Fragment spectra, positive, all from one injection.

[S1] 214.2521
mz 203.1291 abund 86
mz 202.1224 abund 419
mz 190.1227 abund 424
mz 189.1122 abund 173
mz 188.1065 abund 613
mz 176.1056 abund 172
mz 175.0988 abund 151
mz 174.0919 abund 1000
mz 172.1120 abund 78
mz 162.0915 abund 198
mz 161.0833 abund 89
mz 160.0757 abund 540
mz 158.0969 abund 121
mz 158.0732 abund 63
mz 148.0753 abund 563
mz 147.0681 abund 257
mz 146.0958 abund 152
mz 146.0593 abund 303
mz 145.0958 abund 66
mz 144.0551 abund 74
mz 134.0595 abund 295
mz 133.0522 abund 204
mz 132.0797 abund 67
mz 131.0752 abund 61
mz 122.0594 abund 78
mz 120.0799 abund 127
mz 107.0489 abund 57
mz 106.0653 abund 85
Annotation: Tentative composition C14H32N+. Much of the strong signal is not assigned to this ion. Observed at 10.3 min.

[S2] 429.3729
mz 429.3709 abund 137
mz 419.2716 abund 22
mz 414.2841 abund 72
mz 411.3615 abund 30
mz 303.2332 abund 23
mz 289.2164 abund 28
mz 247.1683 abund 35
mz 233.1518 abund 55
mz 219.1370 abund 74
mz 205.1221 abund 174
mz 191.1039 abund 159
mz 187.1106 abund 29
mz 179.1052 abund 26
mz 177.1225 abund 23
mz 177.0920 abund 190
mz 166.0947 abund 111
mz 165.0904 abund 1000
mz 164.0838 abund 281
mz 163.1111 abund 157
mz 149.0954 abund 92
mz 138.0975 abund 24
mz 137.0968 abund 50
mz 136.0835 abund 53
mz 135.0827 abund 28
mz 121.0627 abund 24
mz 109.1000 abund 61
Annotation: Ion C29H49O2+, likely [M+H]+ of C29H48O2; structure open. Class: Prenol lipids. Estimated probability 0.73. Observed at 10.4 min.
Structure candidates for C29H48O2 [M+H]+, most likely first: C=C(C)CCCC(C)CCCC(C)CCCC1(C)CCc2c(C)c(O)c(C)c(C)c2O1: 30%; C=C(C)C(CCC(C)CCCC(C)C)CCC1(C)CCc2c(C)c(O)c(C)c(C)c2O1: 3%; other: 67%
Peaks: 429.3709: C29H49O2+ precursor; 233.1518: C15H21O2+; 219.1370: C14H19O2+; 205.1221: C13H17O2+; 165.0904: C10H13O2+; 163.1111: C11H15O+; 149.0954: C10H13O+; 137.0968: C9H13O+; 109.1000: C8H13+

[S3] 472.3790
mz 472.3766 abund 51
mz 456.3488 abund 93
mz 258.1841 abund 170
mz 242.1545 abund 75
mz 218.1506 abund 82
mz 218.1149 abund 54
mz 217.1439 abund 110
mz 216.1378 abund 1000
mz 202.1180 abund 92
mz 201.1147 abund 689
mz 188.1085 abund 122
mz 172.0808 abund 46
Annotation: Tentative composition C30H50NO3+. Estimated probability 0.71. Observed at 10.5 min.
Peaks: 472.3766: C30H50NO3+ precursor; 456.3488: C29H46NO3+ (loss of CH4); 258.1841: C17H24NO+; 242.1545: C16H20NO+; 218.1149: C13H16NO2+; 216.1378: C14H18NO+

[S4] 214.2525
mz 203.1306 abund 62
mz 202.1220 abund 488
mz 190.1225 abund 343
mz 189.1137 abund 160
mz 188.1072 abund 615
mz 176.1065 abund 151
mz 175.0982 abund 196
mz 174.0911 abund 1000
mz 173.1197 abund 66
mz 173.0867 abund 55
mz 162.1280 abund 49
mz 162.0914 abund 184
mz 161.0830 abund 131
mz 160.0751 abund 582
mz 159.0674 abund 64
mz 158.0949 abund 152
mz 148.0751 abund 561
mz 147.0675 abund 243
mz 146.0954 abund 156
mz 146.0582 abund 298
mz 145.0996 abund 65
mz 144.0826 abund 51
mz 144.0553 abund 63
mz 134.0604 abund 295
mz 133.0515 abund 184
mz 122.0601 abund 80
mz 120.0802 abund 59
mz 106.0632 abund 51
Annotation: Tentative composition C14H32N+. Much of the strong signal is not assigned to this ion. Observed at 10.5 min.

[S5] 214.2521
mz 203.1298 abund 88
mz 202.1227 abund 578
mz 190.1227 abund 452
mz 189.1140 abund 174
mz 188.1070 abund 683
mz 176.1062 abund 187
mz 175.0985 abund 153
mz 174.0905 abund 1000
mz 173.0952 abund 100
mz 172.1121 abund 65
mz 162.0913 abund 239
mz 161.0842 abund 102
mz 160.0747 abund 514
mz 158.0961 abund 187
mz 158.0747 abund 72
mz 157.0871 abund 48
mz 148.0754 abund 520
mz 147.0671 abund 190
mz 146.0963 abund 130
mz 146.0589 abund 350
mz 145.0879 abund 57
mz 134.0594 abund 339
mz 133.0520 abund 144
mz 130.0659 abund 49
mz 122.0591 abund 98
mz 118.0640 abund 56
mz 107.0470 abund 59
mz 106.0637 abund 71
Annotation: Tentative composition C14H32N+. Much of the strong signal is not assigned to this ion. Observed at 10.6 min.

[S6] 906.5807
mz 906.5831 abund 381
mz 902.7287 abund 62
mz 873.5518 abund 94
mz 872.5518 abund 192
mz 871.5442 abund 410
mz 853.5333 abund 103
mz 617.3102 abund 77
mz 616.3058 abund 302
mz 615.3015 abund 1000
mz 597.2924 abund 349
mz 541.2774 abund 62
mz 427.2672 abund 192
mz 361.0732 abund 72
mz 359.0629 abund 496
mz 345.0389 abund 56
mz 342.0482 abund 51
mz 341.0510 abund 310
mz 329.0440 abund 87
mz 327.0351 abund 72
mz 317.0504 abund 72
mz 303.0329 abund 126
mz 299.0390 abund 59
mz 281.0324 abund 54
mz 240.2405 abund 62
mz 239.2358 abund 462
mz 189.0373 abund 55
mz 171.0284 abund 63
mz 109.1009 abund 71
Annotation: Precursor loses H2O + NH3 to 871.5442. Small ions: 109.1009 C8H13+. Observed at 10.8 min.

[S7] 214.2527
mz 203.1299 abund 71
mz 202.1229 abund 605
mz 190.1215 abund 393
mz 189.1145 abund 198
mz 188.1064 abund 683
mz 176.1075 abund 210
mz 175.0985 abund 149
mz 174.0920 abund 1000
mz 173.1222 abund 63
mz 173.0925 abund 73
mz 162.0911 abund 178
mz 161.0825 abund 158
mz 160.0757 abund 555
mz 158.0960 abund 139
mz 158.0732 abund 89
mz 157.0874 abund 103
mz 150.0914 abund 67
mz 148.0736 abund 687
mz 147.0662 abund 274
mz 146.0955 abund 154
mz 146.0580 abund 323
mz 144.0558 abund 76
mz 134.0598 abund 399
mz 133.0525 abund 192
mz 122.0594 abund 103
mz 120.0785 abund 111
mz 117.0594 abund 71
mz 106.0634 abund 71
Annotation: Tentative composition C14H32N+. Much of the strong signal is not assigned to this ion. Observed at 10.8 min.

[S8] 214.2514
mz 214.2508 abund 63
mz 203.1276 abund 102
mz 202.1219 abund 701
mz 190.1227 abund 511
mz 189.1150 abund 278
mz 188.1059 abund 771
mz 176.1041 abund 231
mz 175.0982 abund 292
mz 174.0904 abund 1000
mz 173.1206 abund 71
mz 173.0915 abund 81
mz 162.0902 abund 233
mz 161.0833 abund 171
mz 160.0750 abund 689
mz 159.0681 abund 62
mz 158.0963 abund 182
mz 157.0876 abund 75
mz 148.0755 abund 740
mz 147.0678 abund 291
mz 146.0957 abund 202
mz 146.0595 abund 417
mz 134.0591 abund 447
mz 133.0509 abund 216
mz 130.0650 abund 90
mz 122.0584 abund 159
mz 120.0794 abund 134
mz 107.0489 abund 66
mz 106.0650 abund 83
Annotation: Tentative composition C14H32N+. Much of the strong signal is not assigned to this ion. Observed at 10.9 min.

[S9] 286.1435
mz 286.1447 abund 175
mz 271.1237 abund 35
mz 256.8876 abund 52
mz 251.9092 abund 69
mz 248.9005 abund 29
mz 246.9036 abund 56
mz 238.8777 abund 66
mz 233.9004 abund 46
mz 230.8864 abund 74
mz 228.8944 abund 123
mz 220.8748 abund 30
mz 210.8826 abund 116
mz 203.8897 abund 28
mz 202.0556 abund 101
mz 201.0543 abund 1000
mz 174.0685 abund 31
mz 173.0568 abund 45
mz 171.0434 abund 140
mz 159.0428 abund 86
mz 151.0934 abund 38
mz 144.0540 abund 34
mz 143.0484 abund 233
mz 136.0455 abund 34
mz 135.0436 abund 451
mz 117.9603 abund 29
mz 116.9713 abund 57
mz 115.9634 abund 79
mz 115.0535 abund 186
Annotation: The ion is C17H20NO3+. Class: Benzodioxoles. This scan alone may not settle the call. Estimated probability 0.98. Observed at 11.0 min.
Peaks: 286.1447: C17H20NO3+ precursor; 201.0543: C12H9O3+ (loss of C5H11N); 171.0434: C11H7O2+; 159.0428: C10H7O2+; 143.0484: C10H7O+; 135.0436: C8H7O2+; 115.0535: C9H7+

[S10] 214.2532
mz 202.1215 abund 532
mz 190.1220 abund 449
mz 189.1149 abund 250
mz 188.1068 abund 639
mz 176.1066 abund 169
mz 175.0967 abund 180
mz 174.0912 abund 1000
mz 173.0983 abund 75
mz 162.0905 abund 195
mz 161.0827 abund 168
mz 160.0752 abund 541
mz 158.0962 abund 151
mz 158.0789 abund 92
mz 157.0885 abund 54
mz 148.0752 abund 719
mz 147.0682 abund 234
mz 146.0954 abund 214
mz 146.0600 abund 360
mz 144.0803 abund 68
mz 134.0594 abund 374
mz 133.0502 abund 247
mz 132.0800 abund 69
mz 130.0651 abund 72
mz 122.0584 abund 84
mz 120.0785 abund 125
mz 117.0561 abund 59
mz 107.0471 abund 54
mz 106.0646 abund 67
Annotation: Tentative composition C14H32N+. Much of the strong signal is not assigned to this ion. Observed at 11.1 min.

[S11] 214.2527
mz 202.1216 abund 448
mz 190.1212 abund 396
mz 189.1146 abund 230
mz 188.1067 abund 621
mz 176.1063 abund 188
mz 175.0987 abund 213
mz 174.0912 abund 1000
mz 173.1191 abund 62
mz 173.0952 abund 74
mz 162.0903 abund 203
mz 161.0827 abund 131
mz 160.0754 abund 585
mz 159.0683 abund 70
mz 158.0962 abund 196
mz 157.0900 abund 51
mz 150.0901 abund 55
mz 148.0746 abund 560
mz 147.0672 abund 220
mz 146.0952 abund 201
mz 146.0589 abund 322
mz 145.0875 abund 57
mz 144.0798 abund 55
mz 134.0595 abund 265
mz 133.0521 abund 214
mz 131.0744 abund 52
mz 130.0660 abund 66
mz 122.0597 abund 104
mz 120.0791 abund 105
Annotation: Tentative composition C14H32N+. Much of the strong signal is not assigned to this ion. Observed at 11.1 min.

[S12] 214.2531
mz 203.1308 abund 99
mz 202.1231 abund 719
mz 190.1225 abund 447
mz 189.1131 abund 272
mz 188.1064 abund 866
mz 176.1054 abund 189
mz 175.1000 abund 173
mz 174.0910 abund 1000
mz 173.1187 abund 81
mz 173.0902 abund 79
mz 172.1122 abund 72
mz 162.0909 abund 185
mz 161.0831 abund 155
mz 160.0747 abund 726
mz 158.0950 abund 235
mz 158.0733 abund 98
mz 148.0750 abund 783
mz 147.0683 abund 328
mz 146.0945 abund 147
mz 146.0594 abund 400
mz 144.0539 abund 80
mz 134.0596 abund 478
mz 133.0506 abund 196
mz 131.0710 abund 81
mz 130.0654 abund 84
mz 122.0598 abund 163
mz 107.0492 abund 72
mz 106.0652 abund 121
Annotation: Tentative composition C14H32N+. Much of the strong signal is not assigned to this ion. Observed at 11.1 min.

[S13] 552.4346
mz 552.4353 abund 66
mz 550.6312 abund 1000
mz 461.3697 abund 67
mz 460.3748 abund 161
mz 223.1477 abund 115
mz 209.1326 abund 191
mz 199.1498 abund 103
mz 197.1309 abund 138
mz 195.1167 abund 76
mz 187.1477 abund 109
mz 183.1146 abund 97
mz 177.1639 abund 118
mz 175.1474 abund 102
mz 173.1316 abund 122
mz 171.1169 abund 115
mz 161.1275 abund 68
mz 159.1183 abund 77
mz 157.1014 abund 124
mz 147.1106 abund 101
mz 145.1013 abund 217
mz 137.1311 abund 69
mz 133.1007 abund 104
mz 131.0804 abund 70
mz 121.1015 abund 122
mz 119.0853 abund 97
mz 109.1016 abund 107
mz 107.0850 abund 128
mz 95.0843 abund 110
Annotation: Small ions: 171.1169 C13H15+, 157.1014 C12H13+, 145.1013 C11H13+, 133.1007 C10H13+, 121.1015 C9H13+, 119.0853 C9H11+, 109.1016 C8H13+, 107.0850 C8H11+. Observed at 11.3 min.

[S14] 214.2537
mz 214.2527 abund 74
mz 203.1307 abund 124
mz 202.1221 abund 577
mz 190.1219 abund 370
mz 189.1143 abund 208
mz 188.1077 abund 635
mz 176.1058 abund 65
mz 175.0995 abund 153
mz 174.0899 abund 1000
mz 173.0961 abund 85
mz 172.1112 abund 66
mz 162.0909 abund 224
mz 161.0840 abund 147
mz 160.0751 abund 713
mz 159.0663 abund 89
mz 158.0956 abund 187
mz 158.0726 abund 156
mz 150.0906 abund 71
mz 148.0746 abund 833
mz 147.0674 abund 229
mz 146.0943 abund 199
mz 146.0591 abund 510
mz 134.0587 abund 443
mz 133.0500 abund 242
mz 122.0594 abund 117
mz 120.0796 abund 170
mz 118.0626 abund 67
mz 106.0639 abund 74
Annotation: Tentative composition C14H32N+. Much of the strong signal is not assigned to this ion. Observed at 11.4 min.

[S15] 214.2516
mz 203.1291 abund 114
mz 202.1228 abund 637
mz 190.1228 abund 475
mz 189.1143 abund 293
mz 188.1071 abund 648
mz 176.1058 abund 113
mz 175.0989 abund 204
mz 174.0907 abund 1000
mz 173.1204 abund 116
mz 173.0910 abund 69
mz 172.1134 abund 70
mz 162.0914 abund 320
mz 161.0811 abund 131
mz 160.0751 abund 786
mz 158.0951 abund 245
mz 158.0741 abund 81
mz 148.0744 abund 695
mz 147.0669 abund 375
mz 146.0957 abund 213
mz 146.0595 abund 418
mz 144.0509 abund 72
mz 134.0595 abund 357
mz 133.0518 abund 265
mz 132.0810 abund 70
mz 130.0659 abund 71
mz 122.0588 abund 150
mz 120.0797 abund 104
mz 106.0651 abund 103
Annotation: Tentative composition C14H32N+. Much of the strong signal is not assigned to this ion. Observed at 11.6 min.

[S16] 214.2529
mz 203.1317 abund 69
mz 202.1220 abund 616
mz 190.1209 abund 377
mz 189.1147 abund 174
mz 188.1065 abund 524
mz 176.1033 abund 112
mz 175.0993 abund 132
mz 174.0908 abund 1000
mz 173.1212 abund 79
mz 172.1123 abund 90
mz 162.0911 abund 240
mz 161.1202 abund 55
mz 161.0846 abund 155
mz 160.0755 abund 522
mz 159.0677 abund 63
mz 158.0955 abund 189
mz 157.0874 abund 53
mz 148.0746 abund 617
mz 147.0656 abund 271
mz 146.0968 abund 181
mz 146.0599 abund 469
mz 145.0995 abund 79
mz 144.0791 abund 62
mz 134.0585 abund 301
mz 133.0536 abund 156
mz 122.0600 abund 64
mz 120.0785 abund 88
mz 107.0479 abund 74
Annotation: Tentative composition C14H32N+. Much of the strong signal is not assigned to this ion. Observed at 11.6 min.

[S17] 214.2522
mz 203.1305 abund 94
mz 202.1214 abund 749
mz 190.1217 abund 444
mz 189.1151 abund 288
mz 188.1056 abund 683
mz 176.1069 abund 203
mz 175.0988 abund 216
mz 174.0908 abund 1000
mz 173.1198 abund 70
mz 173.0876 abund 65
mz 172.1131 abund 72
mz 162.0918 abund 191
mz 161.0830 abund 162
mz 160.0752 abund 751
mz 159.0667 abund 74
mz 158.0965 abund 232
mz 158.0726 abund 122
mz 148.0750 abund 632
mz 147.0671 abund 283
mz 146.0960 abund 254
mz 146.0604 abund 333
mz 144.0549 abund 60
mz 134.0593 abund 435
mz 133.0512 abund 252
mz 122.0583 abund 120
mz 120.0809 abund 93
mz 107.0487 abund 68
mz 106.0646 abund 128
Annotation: Tentative composition C14H32N+. Much of the strong signal is not assigned to this ion. Observed at 11.7 min.

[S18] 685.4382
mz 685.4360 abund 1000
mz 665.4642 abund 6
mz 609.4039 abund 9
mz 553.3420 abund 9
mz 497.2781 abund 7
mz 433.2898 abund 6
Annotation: Likely Tris(2,4-di-tert-butylphenyl)phosphate, CC(C)(C)c1ccc(OP(=O)(Oc2ccc(C(C)(C)C)cc2C(C)(C)C)Oc2ccc(C(C)(C)C)cc2C(C)(C)C)c(C(C)(C)C)c1 (C42H63O4P, [M+Na]+). Another ion of the same compound would help confirm this. Estimated probability 0.70. Observed at 11.7 min.

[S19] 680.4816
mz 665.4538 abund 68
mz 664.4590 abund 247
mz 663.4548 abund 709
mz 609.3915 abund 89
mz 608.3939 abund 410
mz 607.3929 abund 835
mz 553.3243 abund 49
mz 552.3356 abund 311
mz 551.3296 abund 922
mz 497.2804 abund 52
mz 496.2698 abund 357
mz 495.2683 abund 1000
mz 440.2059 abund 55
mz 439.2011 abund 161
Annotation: Tentative composition C42H67NO4P+. Estimated probability 0.86. Observed at 11.8 min.
Peaks: 663.4548: C42H64O4P+ (loss of NH3); 607.3929: C38H56O4P+ (loss of C4H11N); 551.3296: C34H48O4P+; 497.2804: C30H42O4P+; 439.2011: C26H32O4P+

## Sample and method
Source given for the study: food metagenome
Mass spectrometer: maXis
Extract: ethanol
Material: food and beverage
Method: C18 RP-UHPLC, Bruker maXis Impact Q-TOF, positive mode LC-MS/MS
Dataset: Global Foodomics dataset 3500
